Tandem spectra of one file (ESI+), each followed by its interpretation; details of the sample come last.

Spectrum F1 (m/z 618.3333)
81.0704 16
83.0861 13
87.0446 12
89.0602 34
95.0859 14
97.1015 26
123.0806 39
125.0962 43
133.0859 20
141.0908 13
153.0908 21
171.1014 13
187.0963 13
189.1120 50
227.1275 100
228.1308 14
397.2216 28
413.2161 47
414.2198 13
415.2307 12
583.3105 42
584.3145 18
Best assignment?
By mass alone: 97.1015 C7H13+, 95.0859 C7H11+, 89.0602 C4H9O2+, 87.0446 C4H7O2+, 83.0861 C6H11+, 81.0704 C6H9+. Observed at 4.8 min.

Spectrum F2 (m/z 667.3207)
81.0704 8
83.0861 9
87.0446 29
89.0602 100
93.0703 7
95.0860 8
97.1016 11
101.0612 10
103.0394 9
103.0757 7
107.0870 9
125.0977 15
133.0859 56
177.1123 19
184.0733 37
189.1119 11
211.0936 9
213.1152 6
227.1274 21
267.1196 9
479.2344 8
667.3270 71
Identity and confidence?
By mass alone: 103.0757 C5H11O2+, 103.0394 C4H7O3+, 97.1016 C7H13+, 95.0860 C7H11+, 93.0703 C7H9+, 89.0602 C4H9O2+, 87.0446 C4H7O2+, 83.0861 C6H11+, 81.0704 C6H9+. Observed at 4.8 min.

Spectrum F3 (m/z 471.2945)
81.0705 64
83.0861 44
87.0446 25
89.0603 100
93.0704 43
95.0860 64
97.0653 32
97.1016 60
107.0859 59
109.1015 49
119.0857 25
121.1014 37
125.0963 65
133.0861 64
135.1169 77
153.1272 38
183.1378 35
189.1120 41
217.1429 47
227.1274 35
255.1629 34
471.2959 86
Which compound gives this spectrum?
Tentative formulas, best first: C25H43O8+, score 0.86. Under C25H43O8+: assigned ions: 227.1274 C12H19O4+, 217.1429 C11H21O4+, 189.1120 C9H17O4+, 183.1378 C11H19O2+, 153.1272 C10H17O+, 135.1169 C10H15+, 125.0963 C8H13O+, 121.1014 C9H13+, 119.0857 C9H11+, 109.1015 C8H13+, 107.0859 C8H11+, 97.1016 C7H13+, 97.0653 C6H9O+, 95.0860 C7H11+, 93.0704 C7H9+, 89.0603 C4H9O2+, 87.0446 C4H7O2+, 83.0861 C6H11+, 81.0705 C6H9+. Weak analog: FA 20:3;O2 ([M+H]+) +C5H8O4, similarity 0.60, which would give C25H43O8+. Observed at 4.9 min.

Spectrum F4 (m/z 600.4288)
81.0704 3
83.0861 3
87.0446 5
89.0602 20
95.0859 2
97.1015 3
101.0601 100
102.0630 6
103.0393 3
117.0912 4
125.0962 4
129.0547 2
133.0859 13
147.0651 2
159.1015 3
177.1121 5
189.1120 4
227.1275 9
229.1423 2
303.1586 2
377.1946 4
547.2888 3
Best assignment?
C29H62NO11+; most likely C29H58O11 as [M+NH4]+. No structure assigned. Estimated probability 0.82. Observed at 4.9 min.
Peak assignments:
87.0446 = C4H7O2+
89.0602 = C4H9O2+
101.0601 = C5H9O2+
117.0912 = C6H13O2+
125.0962 = C8H13O+
227.1275 = C12H19O4+

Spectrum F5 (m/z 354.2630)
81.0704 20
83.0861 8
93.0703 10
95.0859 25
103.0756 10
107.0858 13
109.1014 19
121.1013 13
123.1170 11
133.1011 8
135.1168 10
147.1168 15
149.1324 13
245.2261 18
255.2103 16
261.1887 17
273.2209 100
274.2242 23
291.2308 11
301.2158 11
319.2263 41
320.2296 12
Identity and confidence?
[M+NH4]+ of C20H32O4; a weak lead is Dihydroagathic acid, C=C1CCC2C(C)(C(=O)O)CCCC2(C)C1CCC(C)CC(=O)O or something close to it. Estimated probability 0.54. Observed at 5.0 min.
Peak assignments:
81.0704 = C6H9+
83.0861 = C6H11+
93.0703 = C7H9+
95.0859 = C7H11+
103.0756 = C5H11O2+
107.0858 = C8H11+
109.1014 = C8H13+
121.1013 = C9H13+
123.1170 = C9H15+
135.1168 = C10H15+
147.1168 = C11H15+
149.1324 = C11H17+
245.2261 = C18H29+ loss of C2H7NO4
255.2103 = C19H27+ loss of CH9NO4
273.2209 = C19H29O+ loss of CH7NO3
291.2308 = C19H31O2+ loss of CH5NO2
301.2158 = C20H29O2+ loss of 2 H2O + NH3
319.2263 = C20H31O3+ loss of H2O + NH3
Chance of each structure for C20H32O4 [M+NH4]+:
Dihydroagathic acid, C=C1CCC2C(C)(C(=O)O)CCCC2(C)C1CCC(C)CC(=O)O 0.20
3,6-dicyclohexylcyclohexane-1,2-dicarboxylic acid, O=C(O)C1C(C2CCCCC2)CCC(C2CCCCC2)C1C(=O)O 0.05
none of these 0.75

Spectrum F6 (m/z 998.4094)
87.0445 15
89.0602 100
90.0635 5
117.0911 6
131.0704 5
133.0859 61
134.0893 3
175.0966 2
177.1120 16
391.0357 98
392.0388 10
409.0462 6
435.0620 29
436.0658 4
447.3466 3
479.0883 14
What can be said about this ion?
By mass alone: 89.0602 C4H9O2+, 87.0445 C4H7O2+. Observed at 5.0 min.

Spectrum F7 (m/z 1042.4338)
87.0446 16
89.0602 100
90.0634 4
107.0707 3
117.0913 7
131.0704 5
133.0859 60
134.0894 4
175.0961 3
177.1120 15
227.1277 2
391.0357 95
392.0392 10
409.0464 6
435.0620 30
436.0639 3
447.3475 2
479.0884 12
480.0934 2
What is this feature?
By mass alone: 117.0913 C6H13O2+, 89.0602 C4H9O2+, 87.0446 C4H7O2+. Observed at 5.0 min.

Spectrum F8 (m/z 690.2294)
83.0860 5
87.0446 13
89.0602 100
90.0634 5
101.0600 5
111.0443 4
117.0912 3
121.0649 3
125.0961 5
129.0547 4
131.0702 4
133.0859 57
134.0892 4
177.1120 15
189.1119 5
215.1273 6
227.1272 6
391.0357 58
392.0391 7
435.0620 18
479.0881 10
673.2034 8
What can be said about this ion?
By mass alone: 89.0602 C4H9O2+, 87.0446 C4H7O2+. Observed at 5.1 min.

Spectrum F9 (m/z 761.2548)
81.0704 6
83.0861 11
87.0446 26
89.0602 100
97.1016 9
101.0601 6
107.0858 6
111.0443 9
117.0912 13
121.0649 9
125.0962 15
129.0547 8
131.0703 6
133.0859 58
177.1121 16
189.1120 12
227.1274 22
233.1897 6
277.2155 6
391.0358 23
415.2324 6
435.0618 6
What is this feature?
By mass alone: 111.0443 C6H7O2+, 107.0858 C8H11+, 101.0601 C5H9O2+, 97.1016 C7H13+, 89.0602 C4H9O2+, 87.0446 C4H7O2+, 83.0861 C6H11+, 81.0704 C6H9+. Observed at 5.1 min.

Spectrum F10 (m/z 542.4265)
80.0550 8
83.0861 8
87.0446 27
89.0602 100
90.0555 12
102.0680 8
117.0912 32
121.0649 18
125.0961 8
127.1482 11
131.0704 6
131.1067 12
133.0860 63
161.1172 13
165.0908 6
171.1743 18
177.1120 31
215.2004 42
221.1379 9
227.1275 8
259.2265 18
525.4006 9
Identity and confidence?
Best ion formula, uncertain: C27H60NO9+. Estimated probability 0.70. Observed at 5.2 min.
Peak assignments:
83.0861 = C6H11+
87.0446 = C4H7O2+
89.0602 = C4H9O2+
117.0912 = C6H13O2+
121.0649 = C8H9O+
125.0961 = C8H13O+
127.1482 = C9H19+
131.0704 = C6H11O3+
131.1067 = C7H15O2+
161.1172 = C8H17O3+
165.0908 = C10H13O2+
171.1743 = C11H23O+
215.2004 = C13H27O2+
221.1379 = C10H21O5+
227.1275 = C12H19O4+
259.2265 = C15H31O3+
525.4006 = C27H57O9+ loss of NH3
Chance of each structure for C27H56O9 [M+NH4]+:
CCCCCCCCCCCOCCOCCOCCOCCOCCOCCOCCOCCO 0.19
CCCCCCCCCCCCOCOCCOCCOCCOCCOCCOCCOCCO 0.05
none of these 0.76

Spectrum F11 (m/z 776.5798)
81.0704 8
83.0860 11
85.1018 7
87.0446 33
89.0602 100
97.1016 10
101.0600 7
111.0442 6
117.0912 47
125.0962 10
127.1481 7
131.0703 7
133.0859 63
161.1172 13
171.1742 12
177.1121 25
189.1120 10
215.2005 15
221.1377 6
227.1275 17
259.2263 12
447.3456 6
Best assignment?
By mass alone: 127.1481 C9H19+, 101.0600 C5H9O2+, 97.1016 C7H13+, 89.0602 C4H9O2+, 87.0446 C4H7O2+, 85.1018 C6H13+, 83.0860 C6H11+, 81.0704 C6H9+. Observed at 5.2 min.

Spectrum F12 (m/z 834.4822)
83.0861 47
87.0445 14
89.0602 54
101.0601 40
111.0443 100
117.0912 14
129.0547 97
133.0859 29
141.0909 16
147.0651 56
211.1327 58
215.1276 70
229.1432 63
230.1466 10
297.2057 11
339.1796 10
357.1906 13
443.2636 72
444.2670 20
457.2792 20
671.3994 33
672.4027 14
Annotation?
Best ion formula, uncertain: C41H72NO16+. Estimated probability 0.51. Observed at 5.3 min.
Peak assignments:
83.0861 = C6H11+
87.0445 = C4H7O2+
89.0602 = C4H9O2+
101.0601 = C5H9O2+
111.0443 = C6H7O2+
117.0912 = C6H13O2+
129.0547 = C6H9O3+
141.0909 = C8H13O2+
147.0651 = C6H11O4+
211.1327 = C12H19O3+
215.1276 = C11H19O4+
229.1432 = C12H21O4+
297.2057 = C17H29O4+
339.1796 = C18H27O6+
357.1906 = C18H29O7+
443.2636 = C23H39O8+
457.2792 = C24H41O8+
671.3994 = C35H59O12+ loss of C6H13NO4

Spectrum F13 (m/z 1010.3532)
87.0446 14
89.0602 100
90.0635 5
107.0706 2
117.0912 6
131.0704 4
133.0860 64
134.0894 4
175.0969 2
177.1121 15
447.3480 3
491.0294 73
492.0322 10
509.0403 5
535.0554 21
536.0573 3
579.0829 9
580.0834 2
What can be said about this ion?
By mass alone: 89.0602 C4H9O2+, 87.0446 C4H7O2+. Observed at 5.3 min.

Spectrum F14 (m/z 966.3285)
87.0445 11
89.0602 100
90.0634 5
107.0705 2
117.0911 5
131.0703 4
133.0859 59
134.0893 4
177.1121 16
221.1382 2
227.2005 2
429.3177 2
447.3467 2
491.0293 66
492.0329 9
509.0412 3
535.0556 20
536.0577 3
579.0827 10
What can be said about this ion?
By mass alone: 89.0602 C4H9O2+, 87.0445 C4H7O2+. Observed at 5.3 min.

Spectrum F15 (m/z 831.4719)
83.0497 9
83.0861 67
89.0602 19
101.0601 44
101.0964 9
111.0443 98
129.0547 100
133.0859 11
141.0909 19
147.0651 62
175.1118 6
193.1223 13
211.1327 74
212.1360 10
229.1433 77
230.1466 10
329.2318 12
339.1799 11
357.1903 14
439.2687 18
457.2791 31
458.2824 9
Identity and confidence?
C42H71O16+; most likely C42H70O16 as [M+H]+. No structure assigned. Estimated probability 0.74. Observed at 5.3 min.
Peak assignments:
83.0497 = C5H7O+
83.0861 = C6H11+
89.0602 = C4H9O2+
101.0601 = C5H9O2+
101.0964 = C6H13O+
111.0443 = C6H7O2+
129.0547 = C6H9O3+
141.0909 = C8H13O2+
147.0651 = C6H11O4+
175.1118 = C12H15O+
193.1223 = C12H17O2+
211.1327 = C12H19O3+
229.1433 = C12H21O4+
329.2318 = C18H33O5+
339.1799 = C18H27O6+
357.1903 = C18H29O7+
439.2687 = C24H39O7+
457.2791 = C24H41O8+

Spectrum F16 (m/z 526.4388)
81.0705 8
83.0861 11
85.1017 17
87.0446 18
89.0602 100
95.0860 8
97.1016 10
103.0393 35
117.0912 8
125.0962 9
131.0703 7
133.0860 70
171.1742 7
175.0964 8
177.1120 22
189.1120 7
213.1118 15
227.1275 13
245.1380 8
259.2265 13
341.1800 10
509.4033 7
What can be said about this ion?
By mass alone: 103.0393 C4H7O3+, 97.1016 C7H13+, 95.0860 C7H11+, 89.0602 C4H9O2+, 87.0446 C4H7O2+, 85.1017 C6H13+, 83.0861 C6H11+, 81.0705 C6H9+. Observed at 5.5 min.

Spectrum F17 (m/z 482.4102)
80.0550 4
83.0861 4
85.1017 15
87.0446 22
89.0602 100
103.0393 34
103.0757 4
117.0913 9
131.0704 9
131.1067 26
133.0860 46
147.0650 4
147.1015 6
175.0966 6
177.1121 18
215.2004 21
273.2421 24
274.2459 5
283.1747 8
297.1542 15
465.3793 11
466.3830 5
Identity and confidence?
By mass alone: 117.0913 C6H13O2+, 103.0393 C4H7O3+, 89.0602 C4H9O2+, 87.0446 C4H7O2+, 85.1017 C6H13+. Observed at 5.5 min.

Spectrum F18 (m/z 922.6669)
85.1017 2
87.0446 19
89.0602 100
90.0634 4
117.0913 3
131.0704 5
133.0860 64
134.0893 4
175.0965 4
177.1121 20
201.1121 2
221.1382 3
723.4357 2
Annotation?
[M+NH4]+ of C45H92O17; a weak lead is CCCCCCCCCCCCCOCCOCCOCCOCCOCCOCCOCCOCCOCCOCCOCCOCCOCCOCCOCCOCCO or something close to it. Estimated probability 0.50. Observed at 5.5 min.
Peak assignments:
87.0446 = C4H7O2+
89.0602 = C4H9O2+
131.0704 = C6H11O3+
175.0965 = C8H15O4+
Chance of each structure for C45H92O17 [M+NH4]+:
CCCCCCCCCCCCCOCCOCCOCCOCCOCCOCCOCCOCCOCCOCCOCCOCCOCCOCCOCCOCCO 0.41
CC(C)CCCCCCCCCCOCCOCCOCCOCCOCCOCCOCCOCCOCCOCCOCCOCCOCCOCCOCCOCCO 0.03
none of these 0.56

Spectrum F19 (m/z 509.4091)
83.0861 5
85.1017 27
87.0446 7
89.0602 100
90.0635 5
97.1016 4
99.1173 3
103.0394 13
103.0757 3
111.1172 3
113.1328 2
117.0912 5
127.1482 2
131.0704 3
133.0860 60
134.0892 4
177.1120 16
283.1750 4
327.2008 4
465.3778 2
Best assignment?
By mass alone: 103.0394 C4H7O3+, 89.0602 C4H9O2+, 87.0446 C4H7O2+, 85.1017 C6H13+. Observed at 5.5 min.

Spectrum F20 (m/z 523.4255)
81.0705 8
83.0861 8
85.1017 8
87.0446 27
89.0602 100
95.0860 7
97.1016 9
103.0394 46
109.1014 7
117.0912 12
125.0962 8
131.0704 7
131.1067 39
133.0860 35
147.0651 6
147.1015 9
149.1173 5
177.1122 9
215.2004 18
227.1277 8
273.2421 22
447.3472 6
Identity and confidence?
By mass alone: 149.1173 C7H17O3+, 117.0912 C6H13O2+, 109.1014 C8H13+, 103.0394 C4H7O3+, 97.1016 C7H13+, 95.0860 C7H11+, 89.0602 C4H9O2+, 87.0446 C4H7O2+, 85.1017 C6H13+, 83.0861 C6H11+, 81.0705 C6H9+. Observed at 5.6 min.

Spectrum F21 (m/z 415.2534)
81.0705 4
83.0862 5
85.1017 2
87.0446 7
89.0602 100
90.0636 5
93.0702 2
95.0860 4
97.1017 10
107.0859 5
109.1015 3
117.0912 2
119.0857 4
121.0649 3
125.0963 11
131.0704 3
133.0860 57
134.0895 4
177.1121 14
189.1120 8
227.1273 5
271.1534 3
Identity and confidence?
Tentative formulas, best first: C18H39O10+, score 0.83. If right, neutral C18H38O10, [M+H]+. Under C18H39O10+: main product ions: 227.1273 C12H19O4+, 189.1120 C9H17O4+, 125.0963 C8H13O+, 107.0859 C8H11+, 97.1017 C7H13+, 95.0860 C7H11+, 89.0602 C4H9O2+, 87.0446 C4H7O2+, 83.0862 C6H11+, 81.0705 C6H9+. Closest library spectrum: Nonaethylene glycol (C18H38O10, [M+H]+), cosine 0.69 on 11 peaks; too weak to name it. Observed at 5.6 min.

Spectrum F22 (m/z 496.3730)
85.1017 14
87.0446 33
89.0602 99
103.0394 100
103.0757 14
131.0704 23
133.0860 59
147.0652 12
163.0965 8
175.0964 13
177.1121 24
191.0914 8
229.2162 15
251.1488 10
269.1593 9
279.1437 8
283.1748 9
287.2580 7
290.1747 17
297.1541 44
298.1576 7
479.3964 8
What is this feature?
By mass alone: 103.0757 C5H11O2+, 103.0394 C4H7O3+, 89.0602 C4H9O2+, 87.0446 C4H7O2+, 85.1017 C6H13+. Observed at 5.6 min.

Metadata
Source given for the study: environmental samples
Instrument: Q Exactive
Preparation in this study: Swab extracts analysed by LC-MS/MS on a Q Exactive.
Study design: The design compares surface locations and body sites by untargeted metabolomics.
Sample metadata: material: car surface swab
Title: MS Human habitat Group 3
MassIVE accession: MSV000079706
